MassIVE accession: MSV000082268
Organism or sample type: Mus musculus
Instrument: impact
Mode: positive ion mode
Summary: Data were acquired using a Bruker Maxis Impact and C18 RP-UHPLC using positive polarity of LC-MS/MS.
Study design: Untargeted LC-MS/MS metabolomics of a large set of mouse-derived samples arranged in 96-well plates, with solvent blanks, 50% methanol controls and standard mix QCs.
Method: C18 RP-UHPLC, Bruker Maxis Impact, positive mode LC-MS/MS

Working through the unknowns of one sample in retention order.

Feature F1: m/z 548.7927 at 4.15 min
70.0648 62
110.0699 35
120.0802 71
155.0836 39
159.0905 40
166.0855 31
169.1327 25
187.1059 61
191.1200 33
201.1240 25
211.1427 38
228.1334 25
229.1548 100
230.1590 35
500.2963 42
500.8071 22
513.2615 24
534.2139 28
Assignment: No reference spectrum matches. No confident formula. Small ions: 70.0648 C4H8N+. Often a marker: 70.0648 (proline immonium); isomers are possible.

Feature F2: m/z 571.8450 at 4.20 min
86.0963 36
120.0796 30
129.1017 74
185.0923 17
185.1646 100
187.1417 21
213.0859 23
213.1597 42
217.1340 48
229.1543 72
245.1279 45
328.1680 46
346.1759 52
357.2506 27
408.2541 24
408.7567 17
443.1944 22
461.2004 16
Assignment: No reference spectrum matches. No confident formula. Small ions: 86.0963 C5H12N+. Often a marker: 86.0963 (leucine or isoleucine immonium); isomers are possible.

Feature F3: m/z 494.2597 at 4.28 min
126.0213 76 C2H8NO3S+
147.1167 13 C11H15+
157.1018 18 C12H13+
159.1170 21 C12H15+
185.1320 17 C14H17+
199.1484 32 C15H19+
208.0637 50 C7H14NO4S+
209.1320 37 C16H17+
211.1478 16 C16H19+
213.1639 31 C16H21+
225.1634 17 C17H21+
227.1430 48 C16H19O+
227.1809 14
319.2425 40 C24H31+
335.2365 19 C24H31O+
337.2537 75 C24H33O+
462.2684 100
478.2626 14
Assignment: Best ion formula, uncertain: C26H40NO6S+. This scan alone may not settle the call. Estimated probability 0.62.

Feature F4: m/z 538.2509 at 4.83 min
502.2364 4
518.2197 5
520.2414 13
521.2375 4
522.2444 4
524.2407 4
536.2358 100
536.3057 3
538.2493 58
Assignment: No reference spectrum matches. No confident formula.

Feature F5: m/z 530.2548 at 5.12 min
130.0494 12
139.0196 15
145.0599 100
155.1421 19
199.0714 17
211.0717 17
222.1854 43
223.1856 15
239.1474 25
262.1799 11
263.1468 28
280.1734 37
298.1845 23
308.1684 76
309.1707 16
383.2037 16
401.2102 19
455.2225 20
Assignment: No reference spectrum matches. No confident formula. Neutral losses: C2H5NO2 to 455.2225, C5H7NO3 to 401.2102. Small ions: 145.0599 C5H9N2O3+, 130.0494 C5H8NO3+.

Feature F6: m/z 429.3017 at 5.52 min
105.0700 8 C8H9+
121.0997 11
133.0648 100 C9H9O+
134.0658 7
135.1148 9
143.0833 7
145.0994 9
149.0954 24 C10H13O+
157.0989 7
159.1165 8 C12H15+
173.1306 9
201.1632 6 C15H21+
213.1650 7
227.1799 10 C17H23+
253.1949 7 C19H25+
383.2965 8
411.2914 9
413.2989 6
Assignment: Ion formula C27H41O4+; adduct and structure open. This scan alone may not settle the call. Estimated probability 0.93.
